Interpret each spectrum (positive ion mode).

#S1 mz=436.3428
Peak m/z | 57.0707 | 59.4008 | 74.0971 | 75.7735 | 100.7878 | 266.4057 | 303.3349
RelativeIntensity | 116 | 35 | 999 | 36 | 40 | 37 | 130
Composition C26H46NO4+; not identified further. Retention 784 s.
Annotated peaks: m/z 57.0707 C4H9+

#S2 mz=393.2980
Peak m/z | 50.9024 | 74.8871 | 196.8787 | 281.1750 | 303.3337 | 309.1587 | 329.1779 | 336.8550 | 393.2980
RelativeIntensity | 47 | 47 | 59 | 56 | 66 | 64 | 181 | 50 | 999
Composition C22H42NaO4+; not identified further. Another ion of the same compound would help confirm this. Retention 774 s.

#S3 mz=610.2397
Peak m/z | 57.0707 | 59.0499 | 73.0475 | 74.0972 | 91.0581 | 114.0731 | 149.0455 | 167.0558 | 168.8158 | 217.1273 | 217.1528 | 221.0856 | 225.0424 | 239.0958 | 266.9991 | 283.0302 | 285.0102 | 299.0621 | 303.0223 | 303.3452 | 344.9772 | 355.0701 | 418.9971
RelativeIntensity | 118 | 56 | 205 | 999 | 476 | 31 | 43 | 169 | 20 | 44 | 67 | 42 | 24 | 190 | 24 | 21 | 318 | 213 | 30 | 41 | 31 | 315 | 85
Likely siloxane background ion. Retention 759 s.

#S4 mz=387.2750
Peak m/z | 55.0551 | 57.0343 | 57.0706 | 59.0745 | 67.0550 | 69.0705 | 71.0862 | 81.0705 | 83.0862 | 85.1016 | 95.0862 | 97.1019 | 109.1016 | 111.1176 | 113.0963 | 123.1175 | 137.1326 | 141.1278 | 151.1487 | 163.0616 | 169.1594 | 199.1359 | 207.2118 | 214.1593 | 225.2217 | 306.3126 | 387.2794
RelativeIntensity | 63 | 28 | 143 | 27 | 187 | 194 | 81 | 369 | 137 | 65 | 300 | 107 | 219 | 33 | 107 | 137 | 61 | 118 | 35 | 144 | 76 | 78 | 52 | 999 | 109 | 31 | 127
Precursor loses C6H10O5 to 225.2217. Fragments with one fitting formula: 169.1594 C11H21O+, 141.1278 C9H17O+, 137.1326 C10H17+, 123.1175 C9H15+, 113.0963 C7H13O+, 109.1016 C8H13+, 97.1019 C7H13+, 95.0862 C7H11+, 85.1016 C6H13+, 83.0862 C6H11+, 81.0705 C6H9+, 71.0862 C5H11+, 69.0705 C5H9+, 57.0706 C4H9+. Retention 769 s.

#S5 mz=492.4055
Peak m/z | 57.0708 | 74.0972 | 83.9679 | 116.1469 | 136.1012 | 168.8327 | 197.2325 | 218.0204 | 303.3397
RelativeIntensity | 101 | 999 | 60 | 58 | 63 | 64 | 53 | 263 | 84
Fragments with one fitting formula: 74.0972 C4H12N+. Tentative formulas, best first: C30H54NO4+ (30% of fragment height). Retention 764 s.

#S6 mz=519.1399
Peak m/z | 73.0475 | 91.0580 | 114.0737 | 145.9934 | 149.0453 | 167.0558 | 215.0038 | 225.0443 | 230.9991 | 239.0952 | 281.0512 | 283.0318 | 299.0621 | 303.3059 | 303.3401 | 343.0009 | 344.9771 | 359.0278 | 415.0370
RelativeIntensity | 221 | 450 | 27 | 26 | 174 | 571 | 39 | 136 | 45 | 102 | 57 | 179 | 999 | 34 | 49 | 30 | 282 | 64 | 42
Likely siloxane background ion. Retention 762 s.

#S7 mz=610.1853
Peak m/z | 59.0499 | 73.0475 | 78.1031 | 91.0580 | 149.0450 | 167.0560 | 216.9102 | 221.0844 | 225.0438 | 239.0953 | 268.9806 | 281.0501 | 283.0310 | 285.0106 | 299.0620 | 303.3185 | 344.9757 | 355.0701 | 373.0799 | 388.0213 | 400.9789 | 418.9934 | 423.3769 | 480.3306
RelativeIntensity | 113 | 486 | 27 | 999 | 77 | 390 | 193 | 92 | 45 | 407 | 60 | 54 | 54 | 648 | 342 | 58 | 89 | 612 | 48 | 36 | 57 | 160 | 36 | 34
Likely siloxane background ion. Retention 756 s.

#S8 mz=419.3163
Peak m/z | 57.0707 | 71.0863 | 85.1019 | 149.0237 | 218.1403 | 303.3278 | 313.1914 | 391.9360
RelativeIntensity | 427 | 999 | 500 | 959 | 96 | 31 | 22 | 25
Tentative formulas, best first: C26H43O4+ (63% of fragment height). Top candidate: [M+H]+ of C26H42O4. If C26H43O4+: assigned ions: 149.0237 C8H5O3+, 85.1019 C6H13+, 71.0863 C5H11+, 57.0707 C4H9+. Retention 780 s.

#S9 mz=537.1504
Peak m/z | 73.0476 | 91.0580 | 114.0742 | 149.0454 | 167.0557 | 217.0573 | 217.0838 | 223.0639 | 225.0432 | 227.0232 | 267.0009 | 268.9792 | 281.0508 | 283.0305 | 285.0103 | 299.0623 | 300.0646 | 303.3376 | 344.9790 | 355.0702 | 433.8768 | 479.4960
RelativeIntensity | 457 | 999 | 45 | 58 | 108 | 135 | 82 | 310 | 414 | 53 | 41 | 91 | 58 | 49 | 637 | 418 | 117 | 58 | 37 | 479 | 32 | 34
Likely siloxane background ion. Retention 762 s.

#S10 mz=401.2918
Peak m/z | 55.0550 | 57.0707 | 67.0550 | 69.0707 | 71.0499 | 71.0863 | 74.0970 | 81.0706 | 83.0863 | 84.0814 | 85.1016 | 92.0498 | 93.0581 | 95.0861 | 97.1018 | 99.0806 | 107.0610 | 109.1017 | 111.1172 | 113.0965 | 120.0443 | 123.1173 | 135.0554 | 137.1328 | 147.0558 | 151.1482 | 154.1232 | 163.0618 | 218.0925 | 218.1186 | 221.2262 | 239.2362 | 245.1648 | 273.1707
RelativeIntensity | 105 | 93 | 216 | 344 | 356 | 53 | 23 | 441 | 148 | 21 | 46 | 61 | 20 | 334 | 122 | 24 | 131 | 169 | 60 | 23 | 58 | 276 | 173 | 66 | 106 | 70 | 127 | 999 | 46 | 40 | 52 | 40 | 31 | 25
Fragments with one fitting formula: 163.0618 C7H7N4O+, 154.1232 C9H16NO+, 137.1328 C10H17+, 135.0554 C7H7N2O+, 123.1173 C9H15+, 111.1172 C8H15+, 109.1017 C8H13+, 107.0610 C6H7N2+, 97.1018 C7H13+, 95.0861 C7H11+, 92.0498 C6H6N+, 83.0863 C6H11+, 81.0706 C6H9+, 71.0499 C4H7O+, 67.0550 C5H7+. Tentative formulas, best first: C23H37N4O2+ (83% of fragment height). Retention 777 s.

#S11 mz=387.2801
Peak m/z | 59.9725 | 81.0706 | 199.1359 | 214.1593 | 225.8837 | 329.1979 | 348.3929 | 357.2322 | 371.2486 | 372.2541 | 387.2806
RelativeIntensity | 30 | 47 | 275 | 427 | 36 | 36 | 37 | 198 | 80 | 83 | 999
Tentatively CC1=CC(C)(C)Nc2ccc(C(C)(C)c3ccc4c(c3)C(C)=CC(C)(C)N4)cc21 (C27H34N2, [M+H]+). Retention 755 s.
Annotated peaks: m/z 387.2806 C27H35N2+ precursor; m/z 214.1593 C15H20N+ (loss of C12H15N); m/z 199.1359 C14H17N+•; m/z 81.0706 C6H9+
Possible structures for C27H34N2 [M+H]+ (probability): 0.51 CC1=CC(C)(C)Nc2ccc(C(C)(C)c3ccc4c(c3)C(C)=CC(C)(C)N4)cc21; 0.06 CC(C)(c1ccc2c3c1CCCN3CCC2)c1ccc2c3c1CCCN3CCC2; 0.04 CC1=CC(C)(C)Nc2cc(C(C)(C)c3ccc4c(c3)NC(C)(C)C=C4C)ccc21; 0.39 not listed

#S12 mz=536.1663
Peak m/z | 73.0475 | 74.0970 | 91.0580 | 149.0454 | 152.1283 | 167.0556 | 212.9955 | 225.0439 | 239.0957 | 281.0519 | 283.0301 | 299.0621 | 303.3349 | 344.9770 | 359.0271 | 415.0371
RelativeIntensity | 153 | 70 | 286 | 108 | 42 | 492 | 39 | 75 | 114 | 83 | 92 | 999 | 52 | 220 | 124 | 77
Likely siloxane background ion. Retention 768 s.

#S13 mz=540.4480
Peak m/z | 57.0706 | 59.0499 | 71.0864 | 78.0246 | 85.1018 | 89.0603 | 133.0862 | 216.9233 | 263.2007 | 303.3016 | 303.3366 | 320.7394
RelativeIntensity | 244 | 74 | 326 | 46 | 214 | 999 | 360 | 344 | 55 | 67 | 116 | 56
[M+NH4]+ of C28H58O8; a weak lead is CCCCCCCCCCCCCCOCCOCCOCCOCCOCCOCCOCCO or something close to it. Class: Organooxygen compounds. Retention 759 s.
Annotated peaks: m/z 85.1018 C6H13+; m/z 71.0864 C5H11+; m/z 59.0499 C3H7O+; m/z 57.0706 C4H9+
Possible structures for C28H58O8 [M+NH4]+ (probability): 0.29 CCCCCCCCCCCCCCOCCOCCOCCOCCOCCOCCOCCO; 0.17 CCCCCCCCCCCCOCC(C)OCC(C)OCCOCCOCCOCCOCCO; 0.10 CCCCCCCCCCCCCOCC(C)OCCOCCOCCOCCOCCOCCO; 0.44 not listed

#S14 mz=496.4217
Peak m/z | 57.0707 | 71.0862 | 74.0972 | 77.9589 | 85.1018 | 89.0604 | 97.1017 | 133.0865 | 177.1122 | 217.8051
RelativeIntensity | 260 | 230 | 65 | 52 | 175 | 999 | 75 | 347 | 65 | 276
[M+NH4]+ of C26H54O7; a weak lead is 3,6,9,12,15,18-Hexaoxadotriacontan-1-ol, CCCCCCCCCCCCCCOCCOCCOCCOCCOCCOCCO or something close to it. Class: Organooxygen compounds. Retention 761 s.
Annotated peaks: m/z 97.1017 C7H13+; m/z 85.1018 C6H13+; m/z 71.0862 C5H11+; m/z 57.0707 C4H9+
Possible structures for C26H54O7 [M+NH4]+ (probability): 0.57 3,6,9,12,15,18-Hexaoxadotriacontan-1-ol, CCCCCCCCCCCCCCOCCOCCOCCOCCOCCOCCO; 0.43 not listed

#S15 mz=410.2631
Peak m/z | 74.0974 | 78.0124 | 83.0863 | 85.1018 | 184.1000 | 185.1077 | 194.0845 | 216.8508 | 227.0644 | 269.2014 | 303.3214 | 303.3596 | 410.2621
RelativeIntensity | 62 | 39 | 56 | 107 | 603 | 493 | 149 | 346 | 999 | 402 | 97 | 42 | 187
Best ion formula, uncertain: C25H36N3S+. Retention 756 s.
Annotated peaks: m/z 410.2621 C25H36N3S+ precursor; m/z 227.0644 C13H11N2S+ (loss of C12H25N); m/z 194.0845 C13H10N2+•; m/z 185.1077 C12H13N2+; m/z 184.1000 C12H12N2+•; m/z 85.1018 C6H13+; m/z 83.0863 C6H11+; m/z 74.0974 C4H12N+

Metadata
Instrument: Q Exactive HF
Study design: Method validation of native metabolomics, where chymotrypsin is infused post-column to detect protein-small molecule binding. Runs include a cyanobacterial crude extract, blanks, QC and standards or purified compounds tested for binding.
Run type: standard
Study: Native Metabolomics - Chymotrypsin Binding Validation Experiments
Keywords: Native Metabolomics, Protease Binder, Protein-Metabolite Interaction
Repository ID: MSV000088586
